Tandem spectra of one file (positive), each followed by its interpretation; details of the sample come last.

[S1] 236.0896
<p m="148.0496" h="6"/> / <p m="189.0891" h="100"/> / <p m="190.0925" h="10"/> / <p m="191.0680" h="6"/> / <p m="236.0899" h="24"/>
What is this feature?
C10H15NNaO4+; most likely C10H15NO4 as [M+Na]+. No structure assigned. Elutes at 592 s.

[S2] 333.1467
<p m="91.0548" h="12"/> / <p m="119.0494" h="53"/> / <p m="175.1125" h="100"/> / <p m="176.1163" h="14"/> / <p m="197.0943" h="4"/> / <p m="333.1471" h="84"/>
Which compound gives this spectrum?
Fragments with one fitting formula: 91.0548 C7H7+. Candidate ion formulas, none certain: C20H22NaO3+, score 0.19. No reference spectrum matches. Elutes at 989 s.

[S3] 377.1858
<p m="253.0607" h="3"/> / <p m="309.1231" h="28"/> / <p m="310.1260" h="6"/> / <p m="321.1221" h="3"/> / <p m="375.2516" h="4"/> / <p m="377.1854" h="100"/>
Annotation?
Mass differences fit C5H8 to 309.1231. Candidate ion formulas, none certain: C23H25N2O3+, score 0.23. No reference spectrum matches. Elutes at 969 s.

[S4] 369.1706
<p m="69.0335" h="4"/> / <p m="77.0390" h="7"/> C6H5+ / <p m="79.0543" h="7"/> C6H7+ / <p m="83.0498" h="4"/> / <p m="91.0540" h="4"/> C7H7+ / <p m="93.0709" h="6"/> C7H9+ / <p m="105.0702" h="100"/> C8H9+ / <p m="106.0727" h="6"/> / <p m="119.0497" h="13"/> C8H7O+ / <p m="121.0654" h="12"/> C8H9O+ / <p m="249.1129" h="4"/>
Identity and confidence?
Best ion formula, uncertain: C22H25O5+. Elutes at 776 s.
Candidates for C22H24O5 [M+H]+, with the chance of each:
  0.07 Cc1ccc(C2OCC3OC4COC(c5ccc(C)cc5)OC4C3O2)cc1 (in silico)
  0.03 Cc1ccc(C2OCC3OCC4OC(c5ccc(C)cc5)OC4C3O2)cc1 (in silico)
  0.90 none of these

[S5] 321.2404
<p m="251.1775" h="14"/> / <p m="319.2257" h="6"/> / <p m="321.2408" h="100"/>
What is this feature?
Ion formula C18H34NaO3+; adduct and structure open. Another ion of the same compound would help confirm this. Elutes at 1020 s.

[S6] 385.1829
<p m="80.0235" h="5"/> / <p m="95.0472" h="5"/> C4H8NaO+ / <p m="121.0621" h="22"/> C6H10NaO+ / <p m="123.0415" h="24"/> C5H8NaO2+ / <p m="137.0576" h="13"/> C6H10NaO2+ / <p m="138.0642" h="6"/> / <p m="139.0726" h="4"/> C6H12NaO2+ / <p m="164.0811" h="17"/> / <p m="179.1047" h="8"/> C9H16NaO2+ / <p m="181.0841" h="7"/> C8H14NaO3+ / <p m="183.0628" h="20"/> C7H12NaO4+ / <p m="197.0780" h="9"/> C8H14NaO4+ / <p m="197.1141" h="8"/> C9H18NaO3+ / <p m="255.1201" h="100"/> C11H20NaO5+ / <p m="255.1562" h="5"/> C12H24NaO4+ / <p m="256.1240" h="11"/> / <p m="385.1830" h="15"/> C17H30NaO8+ precursor
Annotation?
Best ion formula, uncertain: C17H30NaO8+. Elutes at 684 s.

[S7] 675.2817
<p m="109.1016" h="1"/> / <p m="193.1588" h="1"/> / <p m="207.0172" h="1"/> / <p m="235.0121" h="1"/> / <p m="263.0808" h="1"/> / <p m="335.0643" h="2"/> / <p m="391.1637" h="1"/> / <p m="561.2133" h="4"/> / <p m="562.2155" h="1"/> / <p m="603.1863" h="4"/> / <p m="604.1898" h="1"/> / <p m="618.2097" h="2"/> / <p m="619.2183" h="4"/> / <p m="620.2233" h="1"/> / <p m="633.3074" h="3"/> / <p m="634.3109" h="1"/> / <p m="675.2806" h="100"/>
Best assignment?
Mass differences fit C4H8 to 619.2183. Fragments with one fitting formula: 109.1016 C8H13+. Formula: undetermined. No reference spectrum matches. Elutes at 1012 s.

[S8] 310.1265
<p m="79.0545" h="5"/> C6H7+ / <p m="81.0697" h="18"/> C6H9+ / <p m="123.1171" h="60"/> C9H15+ / <p m="141.0160" h="100"/> C4H6NaO4+ / <p m="142.0197" h="5"/> / <p m="263.1256" h="76"/> / <p m="264.1293" h="9"/> / <p m="265.1057" h="7"/> C12H18NaO5+ / <p m="310.1259" h="9"/> C13H21NNaO6+ precursor
Identity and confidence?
Best ion formula, uncertain: C13H21NNaO6+. Elutes at 729 s.

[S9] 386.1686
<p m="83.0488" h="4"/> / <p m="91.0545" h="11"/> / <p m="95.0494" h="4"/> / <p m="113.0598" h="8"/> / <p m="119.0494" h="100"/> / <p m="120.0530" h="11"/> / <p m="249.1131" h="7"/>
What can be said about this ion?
C22H25O6+; most likely C22H24O6 as [M+H]+. No structure assigned. What was isolated is the M+1 isotope of that ion. Elutes at 753 s.

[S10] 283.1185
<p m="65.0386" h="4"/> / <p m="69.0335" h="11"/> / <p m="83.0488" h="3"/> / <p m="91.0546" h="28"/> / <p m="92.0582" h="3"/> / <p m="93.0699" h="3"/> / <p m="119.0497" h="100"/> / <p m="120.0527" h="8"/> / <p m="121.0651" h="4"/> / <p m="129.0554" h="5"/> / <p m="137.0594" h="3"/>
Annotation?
Candidate ion formulas, none certain: C14H19O6+, score 0.79. The first would be C14H18O6 as [M+H]+. Assuming C14H19O6+: fragment formulas: 129.0554 C6H9O3+, 119.0497 C8H7O+, 91.0546 C7H7+, 69.0335 C4H5O+, 65.0386 C5H5+. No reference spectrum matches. Elutes at 778 s.

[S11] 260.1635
<p m="79.0545" h="6"/> C6H7+ / <p m="81.0699" h="13"/> C6H9+ / <p m="82.0647" h="6"/> C5H8N+ / <p m="84.0807" h="12"/> C5H10N+ / <p m="95.0853" h="6"/> C7H11+ / <p m="102.0913" h="62"/> C5H12NO+ / <p m="107.0859" h="8"/> C8H11+ / <p m="119.0484" h="6"/> C8H7O+ / <p m="123.1167" h="21"/> C9H15+ / <p m="124.1121" h="100"/> C8H14N+ / <p m="125.1159" h="7"/> / <p m="136.0522" h="51"/> C8H8O2+• / <p m="138.0493" h="15"/> / <p m="213.1543" h="35"/>
Which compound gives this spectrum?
C16H22NO2+; most likely C16H21NO2 as [M+H]+. No structure assigned. Elutes at 757 s.

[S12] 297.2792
<p m="67.0543" h="37"/> C5H7+ / <p m="69.0700" h="80"/> C5H9+ / <p m="71.0857" h="32"/> C5H11+ / <p m="79.0543" h="35"/> C6H7+ / <p m="81.0701" h="77"/> C6H9+ / <p m="83.0858" h="85"/> C6H11+ / <p m="85.1014" h="27"/> C6H13+ / <p m="93.0702" h="46"/> C7H9+ / <p m="95.0858" h="73"/> C7H11+ / <p m="97.0651" h="41"/> C6H9O+ / <p m="97.1016" h="87"/> C7H13+ / <p m="107.0860" h="45"/> C8H11+ / <p m="109.1015" h="48"/> C8H13+ / <p m="111.0809" h="29"/> C7H11O+ / <p m="111.1173" h="50"/> C8H15+ / <p m="121.1016" h="86"/> C9H13+ / <p m="123.1174" h="29"/> C9H15+ / <p m="125.0965" h="25"/> C8H13O+ / <p m="135.1176" h="95"/> C10H15+ / <p m="139.1122" h="19"/> C9H15O+ / <p m="149.1331" h="62"/> C11H17+ / <p m="153.1282" h="19"/> C10H17O+ / <p m="163.1489" h="43"/> C12H19+ / <p m="177.1646" h="30"/> / <p m="191.1801" h="23"/> / <p m="247.2430" h="100"/> C18H31+ / <p m="248.2463" h="20"/> / <p m="265.2537" h="48"/> C18H33O+
What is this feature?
C19H37O2+; most likely C19H36O2 as [M+H]+. No structure assigned. Likely class: Fatty Acyls. Elutes at 1121 s.

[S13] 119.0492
<p m="65.0386" h="28"/> C5H5+ / <p m="78.9842" h="6"/> / <p m="91.0542" h="100"/> C7H7+ / <p m="92.0575" h="6"/> / <p m="109.0650" h="7"/> / <p m="119.0494" h="54"/> C8H7O+ precursor
What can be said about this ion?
C8H7O+; most likely C8H6O as [M+H]+. No structure assigned. Elutes at 743 s.
Candidates, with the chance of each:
  0.18 Benzofuran, c1ccc2occc2c1 as [M+H]+
  0.07 Phenylacetic acid, O=C(O)Cc1ccccc1 as [M+H-H2O]+
  0.75 none of these

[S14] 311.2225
<p m="91.0542" h="8"/> C7H7+ / <p m="107.0853" h="5"/> C8H11+ / <p m="109.1017" h="11"/> C8H13+ / <p m="151.1487" h="5"/> C11H19+ / <p m="191.1427" h="5"/> C13H19O+ / <p m="195.1383" h="100"/> C12H19O2+ / <p m="196.1417" h="15"/> / <p m="215.1438" h="10"/> C15H19O+ / <p m="255.1597" h="10"/> C14H23O4+
Identity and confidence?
C18H31O4+; most likely C18H30O4 as [M+H]+. No structure assigned. Elutes at 973 s.

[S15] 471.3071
<p m="67.0543" h="2"/> C5H7+ / <p m="79.0541" h="2"/> C6H7+ / <p m="81.0699" h="13"/> C6H9+ / <p m="84.0442" h="2"/> / <p m="84.0808" h="2"/> C5H10N+ / <p m="85.0650" h="6"/> C5H9O+ / <p m="95.0852" h="2"/> C7H11+ / <p m="99.0442" h="3"/> C5H7O2+ / <p m="101.0229" h="2"/> C4H5O3+ / <p m="102.0918" h="3"/> C5H12NO+ / <p m="123.1175" h="5"/> C9H15+ / <p m="145.0496" h="7"/> C6H9O4+ / <p m="162.0758" h="3"/> C6H12NO4+ / <p m="170.1182" h="2"/> / <p m="184.1706" h="4"/> C11H22NO+ / <p m="202.1076" h="10"/> C9H16NO4+ / <p m="284.1866" h="3"/> C15H26NO4+ / <p m="302.1972" h="5"/> C15H28NO5+ / <p m="324.2177" h="5"/> C18H30NO4+ / <p m="331.1873" h="18"/> C15H27N2O6+ / <p m="332.1912" h="3"/> / <p m="371.2184" h="49"/> C18H31N2O6+ / <p m="372.2226" h="10"/> / <p m="415.2440" h="2"/> / <p m="424.3060" h="6"/> / <p m="425.3094" h="1"/> / <p m="471.3076" h="100"/> C24H43N2O7+ precursor
Best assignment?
Best ion formula, uncertain: C24H43N2O7+. This scan alone may not settle the call. Elutes at 674 s.

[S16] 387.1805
<p m="77.0383" h="3"/> / <p m="79.0543" h="6"/> C6H7+ / <p m="91.0543" h="4"/> C7H7+ / <p m="93.0705" h="9"/> C7H9+ / <p m="103.0546" h="4"/> / <p m="105.0702" h="100"/> C8H9+ / <p m="106.0736" h="13"/> / <p m="111.0445" h="3"/> / <p m="119.0494" h="12"/> C8H7O+ / <p m="121.0652" h="10"/> C8H9O+ / <p m="129.0548" h="3"/>
Identity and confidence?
Tentatively Cc1ccc(C2OC3COC(c4ccc(C)cc4)OC3C(C(O)CO)O2)cc1 (C22H26O6, [M+H]+). Elutes at 745 s.
Candidates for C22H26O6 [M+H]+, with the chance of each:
  0.51 Cc1ccc(C2OC3COC(c4ccc(C)cc4)OC3C(C(O)CO)O2)cc1
  0.05 Cc1ccc(C2OCC(C3OC(c4ccc(C)cc4)OC3C(O)CO)O2)cc1
  0.04 Cc1ccc(C2OCC(C(O)C(O)C3COC(c4ccc(C)cc4)O3)O2)cc1
  0.40 none of these

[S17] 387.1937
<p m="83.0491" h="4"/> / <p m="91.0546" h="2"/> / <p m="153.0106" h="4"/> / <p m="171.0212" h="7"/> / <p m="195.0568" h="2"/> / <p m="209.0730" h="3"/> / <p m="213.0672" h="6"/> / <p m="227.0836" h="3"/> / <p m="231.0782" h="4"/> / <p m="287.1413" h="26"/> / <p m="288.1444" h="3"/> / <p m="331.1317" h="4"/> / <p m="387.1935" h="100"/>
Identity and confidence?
Mass differences fit C4H8 to 331.1317. Fragments with one fitting formula: 91.0546 C7H7+. Candidate ion formulas, none certain: C19H32O6P+, score 0.47. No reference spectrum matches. Elutes at 887 s.

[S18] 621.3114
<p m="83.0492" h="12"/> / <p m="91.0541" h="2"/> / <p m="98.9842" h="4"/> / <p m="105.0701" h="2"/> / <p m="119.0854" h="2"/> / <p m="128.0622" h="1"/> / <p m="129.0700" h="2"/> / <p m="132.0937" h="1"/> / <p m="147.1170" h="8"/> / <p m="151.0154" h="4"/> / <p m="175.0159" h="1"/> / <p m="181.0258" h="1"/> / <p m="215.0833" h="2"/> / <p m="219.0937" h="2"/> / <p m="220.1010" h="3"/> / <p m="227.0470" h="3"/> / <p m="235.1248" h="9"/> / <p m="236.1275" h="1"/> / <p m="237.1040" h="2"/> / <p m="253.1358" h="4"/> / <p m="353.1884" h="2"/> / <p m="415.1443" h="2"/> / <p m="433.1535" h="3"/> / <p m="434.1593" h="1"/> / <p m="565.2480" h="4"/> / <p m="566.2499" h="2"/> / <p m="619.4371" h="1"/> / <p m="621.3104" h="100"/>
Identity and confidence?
Mass differences fit C4H8 to 565.2480. Fragments with one fitting formula: 147.1170 C11H15+, 129.0700 C10H9+, 119.0854 C9H11+, 105.0701 C8H9+, 91.0541 C7H7+. Candidate ion formulas, none certain: C33H51O7P2+, score 0.13. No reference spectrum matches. Elutes at 1137 s.

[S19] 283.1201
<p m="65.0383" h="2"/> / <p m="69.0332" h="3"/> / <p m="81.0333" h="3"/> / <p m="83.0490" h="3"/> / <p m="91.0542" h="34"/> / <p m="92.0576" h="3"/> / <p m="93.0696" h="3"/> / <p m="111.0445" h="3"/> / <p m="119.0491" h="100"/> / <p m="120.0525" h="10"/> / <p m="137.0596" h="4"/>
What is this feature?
Fragments with one fitting formula: 91.0542 C7H7+. Candidate ion formulas, none certain: C15H15N4O2+, score 0.34. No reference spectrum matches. Elutes at 746 s.

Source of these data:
Source: Pseudo-nitzschia multistriata
Mass spectrometer: Bruker Daltonics maXis series
Medium: artificial sea water
Material: cell pellet endo-metabolites
Title: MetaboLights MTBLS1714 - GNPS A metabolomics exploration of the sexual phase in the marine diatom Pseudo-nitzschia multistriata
